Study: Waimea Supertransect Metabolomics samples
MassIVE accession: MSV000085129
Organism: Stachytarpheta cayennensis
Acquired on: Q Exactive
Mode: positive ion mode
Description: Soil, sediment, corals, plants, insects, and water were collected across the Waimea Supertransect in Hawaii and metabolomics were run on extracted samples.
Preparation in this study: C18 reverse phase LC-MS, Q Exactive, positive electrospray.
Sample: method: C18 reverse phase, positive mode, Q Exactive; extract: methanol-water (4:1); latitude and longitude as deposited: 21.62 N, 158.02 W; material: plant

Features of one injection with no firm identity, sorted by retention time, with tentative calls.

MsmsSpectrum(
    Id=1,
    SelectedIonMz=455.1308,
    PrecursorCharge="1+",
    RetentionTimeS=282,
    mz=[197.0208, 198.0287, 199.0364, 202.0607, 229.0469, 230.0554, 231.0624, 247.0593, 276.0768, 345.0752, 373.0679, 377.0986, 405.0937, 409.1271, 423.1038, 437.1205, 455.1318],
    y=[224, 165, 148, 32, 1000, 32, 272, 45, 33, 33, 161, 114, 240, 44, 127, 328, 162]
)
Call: Tentative composition C22H24NaO9+. Confidence 0.66.
Peaks: 197.0208 C10H6NaO3+; 198.0287 C10H7NaO3+•; 199.0364 C10H8NaO3+; 229.0469 C11H10NaO4+; 231.0624 C11H12NaO4+; 409.1271 C21H22NaO7+ loss of CH2O2; 437.1205 C22H22NaO8+ loss of H2O; 455.1318 C22H24NaO9+ (precursor)

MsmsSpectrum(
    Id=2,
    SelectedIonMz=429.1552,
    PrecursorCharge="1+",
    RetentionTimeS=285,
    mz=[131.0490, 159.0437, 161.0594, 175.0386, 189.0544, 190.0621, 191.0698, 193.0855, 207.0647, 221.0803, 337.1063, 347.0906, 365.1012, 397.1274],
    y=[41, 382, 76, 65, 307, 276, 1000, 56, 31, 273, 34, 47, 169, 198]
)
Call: Likely formula C23H24O8 ([M+H]+, ion C23H25O8+). Confidence 0.88.
Ranked candidates for C23H24O8 [M+H]+: COC(=O)C=Cc1ccc(OCOc2ccc(C=CC(=O)OC)cc2OC)c(OC)c1 (0.18); COC(=O)C=Cc1cc(OC)c2c(c1)C(C(=O)OC)C(c1ccc(OC)c(OC)c1)O2 (0.07); other (0.75)
Peaks: 131.0490 C9H7O+; 159.0437 C10H7O2+; 161.0594 C10H9O2+; 175.0386 C10H7O3+; 189.0544 C11H9O3+; 190.0621 C11H10O3+•; 191.0698 C11H11O3+; 193.0855 C11H13O3+; 221.0803 C12H13O4+; 365.1012 C21H17O6+ loss of C2H8O2; 397.1274 C22H21O7+ loss of CH4O

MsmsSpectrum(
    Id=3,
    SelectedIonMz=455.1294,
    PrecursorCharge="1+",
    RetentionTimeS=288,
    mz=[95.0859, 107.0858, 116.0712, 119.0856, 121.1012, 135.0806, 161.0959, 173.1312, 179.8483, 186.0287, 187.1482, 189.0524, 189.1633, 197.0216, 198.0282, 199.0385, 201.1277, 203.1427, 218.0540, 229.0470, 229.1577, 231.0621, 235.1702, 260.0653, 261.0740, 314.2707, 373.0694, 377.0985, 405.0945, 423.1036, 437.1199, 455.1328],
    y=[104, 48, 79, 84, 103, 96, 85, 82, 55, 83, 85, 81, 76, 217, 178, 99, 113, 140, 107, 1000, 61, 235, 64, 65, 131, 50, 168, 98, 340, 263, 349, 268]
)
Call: Tentative composition C22H24NaO9+. Confidence 0.66.
Peaks: 95.0859 C7H11+; 107.0858 C8H11+; 119.0856 C9H11+; 121.1012 C9H13+; 135.0806 C9H11O+; 161.0959 C11H13O+; 187.1482 C14H19+; 189.0524 C9H10NaO3+; 189.1633 C14H21+; 197.0216 C10H6NaO3+; 198.0282 C10H7NaO3+•; 199.0385 C12H7O3+; 201.1277 C14H17O+; 203.1427 C14H19O+; 229.0470 C11H10NaO4+; 261.0740 C12H14NaO5+; 437.1199 C22H22NaO8+ loss of H2O; 455.1328 C22H24NaO9+ (precursor)

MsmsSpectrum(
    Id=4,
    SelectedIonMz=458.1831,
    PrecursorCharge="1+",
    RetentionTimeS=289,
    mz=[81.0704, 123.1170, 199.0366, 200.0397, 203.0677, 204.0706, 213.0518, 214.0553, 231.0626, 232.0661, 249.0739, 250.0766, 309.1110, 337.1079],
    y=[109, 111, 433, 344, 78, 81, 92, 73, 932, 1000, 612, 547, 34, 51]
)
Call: By mass alone: 123.1170 C9H15+, 81.0704 C6H9+. Formula: undetermined. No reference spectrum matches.

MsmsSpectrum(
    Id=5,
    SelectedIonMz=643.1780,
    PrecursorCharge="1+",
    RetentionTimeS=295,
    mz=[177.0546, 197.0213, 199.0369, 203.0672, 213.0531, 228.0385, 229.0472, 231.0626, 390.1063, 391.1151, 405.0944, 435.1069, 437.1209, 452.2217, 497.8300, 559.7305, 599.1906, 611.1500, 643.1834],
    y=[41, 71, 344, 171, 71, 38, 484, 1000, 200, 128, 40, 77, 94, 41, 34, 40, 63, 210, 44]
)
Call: Likely formula C33H32O12 ([M+Na]+, ion C33H32NaO12+). Confidence 0.89.
Peaks: 177.0546 C10H9O3+; 197.0213 C10H6NaO3+; 199.0369 C10H8NaO3+; 203.0672 C10H12NaO3+; 213.0531 C11H10NaO3+; 229.0472 C11H10NaO4+; 231.0626 C11H12NaO4+; 391.1151 C21H20NaO6+; 437.1209 C22H22NaO8+; 599.1906 C32H32NaO10+ loss of CO2; 643.1834 C33H32NaO12+ (precursor)

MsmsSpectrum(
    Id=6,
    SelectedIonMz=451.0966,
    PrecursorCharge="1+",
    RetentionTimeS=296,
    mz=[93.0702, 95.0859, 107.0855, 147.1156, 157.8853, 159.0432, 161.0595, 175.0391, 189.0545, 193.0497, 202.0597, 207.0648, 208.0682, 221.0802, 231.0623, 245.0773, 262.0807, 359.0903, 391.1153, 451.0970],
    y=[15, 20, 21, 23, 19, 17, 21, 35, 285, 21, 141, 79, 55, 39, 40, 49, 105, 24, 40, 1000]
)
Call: By mass alone: 107.0855 C8H11+, 95.0859 C7H11+, 93.0702 C7H9+. Formula: undetermined. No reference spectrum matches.

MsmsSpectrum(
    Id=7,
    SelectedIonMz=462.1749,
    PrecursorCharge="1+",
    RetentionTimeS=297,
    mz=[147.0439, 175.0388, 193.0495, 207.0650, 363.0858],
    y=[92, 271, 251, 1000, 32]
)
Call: Likely formula C23H24O9 ([M+NH4]+, ion C23H28NO9+). Confidence 0.80.
Peaks: 147.0439 C9H7O2+; 175.0388 C10H7O3+; 193.0495 C10H9O4+; 207.0650 C11H11O4+

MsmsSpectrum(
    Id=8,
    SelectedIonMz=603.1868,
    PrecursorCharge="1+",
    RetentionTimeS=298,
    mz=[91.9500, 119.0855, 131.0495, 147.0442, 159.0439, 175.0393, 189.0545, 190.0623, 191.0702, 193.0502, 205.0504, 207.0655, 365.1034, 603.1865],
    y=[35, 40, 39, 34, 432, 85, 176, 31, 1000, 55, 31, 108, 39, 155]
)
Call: Candidate ion formulas, none certain: C33H31O11+ (score 0.47, explains 82%); C21H35N2O18+ (score 0.26, explains 82%). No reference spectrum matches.

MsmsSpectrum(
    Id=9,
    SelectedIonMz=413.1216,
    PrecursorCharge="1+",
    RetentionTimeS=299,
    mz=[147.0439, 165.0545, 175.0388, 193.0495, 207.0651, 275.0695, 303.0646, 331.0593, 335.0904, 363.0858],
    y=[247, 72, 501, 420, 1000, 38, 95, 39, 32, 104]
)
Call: Tentative composition C22H21O8+. Confidence 0.59.
Peaks: 147.0439 C9H7O2+; 165.0545 C9H9O3+; 175.0388 C10H7O3+; 193.0495 C10H9O4+; 207.0651 C11H11O4+; 303.0646 C19H11O4+; 363.0858 C21H15O6+ loss of CH6O2

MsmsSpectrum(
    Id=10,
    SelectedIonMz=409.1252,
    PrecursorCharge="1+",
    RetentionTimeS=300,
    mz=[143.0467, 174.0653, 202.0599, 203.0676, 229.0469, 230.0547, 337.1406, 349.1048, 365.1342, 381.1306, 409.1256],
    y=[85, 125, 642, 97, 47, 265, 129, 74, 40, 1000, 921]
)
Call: Likely formula C21H22O7 ([M+Na]+, ion C21H22NaO7+). Confidence 0.86.
Peaks: 143.0467 C8H8NaO+; 174.0653 C9H11NaO2+•; 202.0599 C10H11NaO3+•; 203.0676 C10H12NaO3+; 229.0469 C11H10NaO4+; 230.0547 C11H11NaO4+•; 337.1406 C19H22NaO4+ loss of C2O3; 349.1048 C19H18NaO5+ loss of C2H4O2; 381.1306 C20H22NaO6+ loss of CO; 409.1256 C21H22NaO7+ (precursor)

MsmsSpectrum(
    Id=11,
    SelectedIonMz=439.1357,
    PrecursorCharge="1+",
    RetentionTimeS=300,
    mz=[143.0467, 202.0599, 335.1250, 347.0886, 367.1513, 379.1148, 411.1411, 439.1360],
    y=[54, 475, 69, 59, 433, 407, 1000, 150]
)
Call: Likely formula C22H24O8 ([M+Na]+, ion C22H24NaO8+). Confidence 0.81.
Peaks: 143.0467 C8H8NaO+; 202.0599 C10H11NaO3+•; 335.1250 C19H20NaO4+; 347.0886 C19H16NaO5+ loss of C3H8O3; 367.1513 C20H24NaO5+ loss of C2O3; 379.1148 C20H20NaO6+ loss of C2H4O2; 411.1411 C21H24NaO7+ loss of CO; 439.1360 C22H24NaO8+ (precursor)

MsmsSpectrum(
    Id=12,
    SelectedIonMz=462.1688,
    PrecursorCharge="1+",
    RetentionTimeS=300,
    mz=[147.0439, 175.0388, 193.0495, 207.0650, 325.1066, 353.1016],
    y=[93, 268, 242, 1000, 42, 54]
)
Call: Candidate ion formulas, none certain: C23H29NO7P+ (score 0.13, explains 97%). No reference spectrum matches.

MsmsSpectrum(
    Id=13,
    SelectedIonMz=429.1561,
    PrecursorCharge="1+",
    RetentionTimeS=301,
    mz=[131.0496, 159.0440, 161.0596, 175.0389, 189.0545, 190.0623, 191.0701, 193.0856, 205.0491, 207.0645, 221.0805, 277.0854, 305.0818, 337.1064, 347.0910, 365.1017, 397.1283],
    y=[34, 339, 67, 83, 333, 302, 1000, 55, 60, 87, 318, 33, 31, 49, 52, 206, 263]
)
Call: Likely formula C23H24O8 ([M+H]+, ion C23H25O8+). Confidence 0.88.
Ranked candidates for C23H24O8 [M+H]+: COC(=O)C=Cc1ccc(OCOc2ccc(C=CC(=O)OC)cc2OC)c(OC)c1 (0.18); COC(=O)C=Cc1cc(OC)c2c(c1)C(C(=O)OC)C(c1ccc(OC)c(OC)c1)O2 (0.07); other (0.75)
Peaks: 159.0440 C10H7O2+; 161.0596 C10H9O2+; 175.0389 C10H7O3+; 189.0545 C11H9O3+; 190.0623 C11H10O3+•; 191.0701 C11H11O3+; 193.0856 C11H13O3+; 205.0491 C11H9O4+; 207.0645 C11H11O4+; 221.0805 C12H13O4+; 337.1064 C20H17O5+ loss of C3H8O3; 347.0910 C21H15O5+ loss of C2H10O3; 365.1017 C21H17O6+ loss of C2H8O2; 397.1283 C22H21O7+ loss of CH4O

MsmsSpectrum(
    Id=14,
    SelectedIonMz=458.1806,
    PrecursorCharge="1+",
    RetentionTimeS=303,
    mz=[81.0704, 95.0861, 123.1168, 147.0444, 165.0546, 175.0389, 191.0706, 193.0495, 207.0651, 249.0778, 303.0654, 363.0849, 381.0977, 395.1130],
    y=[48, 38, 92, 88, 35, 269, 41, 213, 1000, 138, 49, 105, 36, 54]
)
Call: Likely formula C24H24O8 ([M+NH4]+, ion C24H28NO8+). A better scan would help confirm this. Confidence 0.83.
Peaks: 81.0704 C6H9+; 123.1168 C9H15+; 147.0444 C9H7O2+; 175.0389 C10H7O3+; 191.0706 C11H11O3+; 193.0495 C10H9O4+; 207.0651 C11H11O4+; 249.0778 C16H11NO2+•; 395.1130 C22H19O7+ loss of C2H9NO

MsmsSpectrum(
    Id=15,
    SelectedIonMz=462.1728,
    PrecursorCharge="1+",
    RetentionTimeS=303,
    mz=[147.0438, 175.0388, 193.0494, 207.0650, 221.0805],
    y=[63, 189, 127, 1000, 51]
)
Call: Candidate ion formulas, none certain: C27H28NO4S+ (score 0.76, explains 100%); C21H29NNaO9+ (score 0.23, explains 100%). Top candidate: [M+H]+ of C27H27NO4S. Assuming C27H28NO4S+: assigned ions: 221.0805 C12H13O4+, 207.0650 C11H11O4+, 193.0494 C10H9O4+, 175.0388 C10H7O3+, 147.0438 C9H7O2+. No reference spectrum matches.
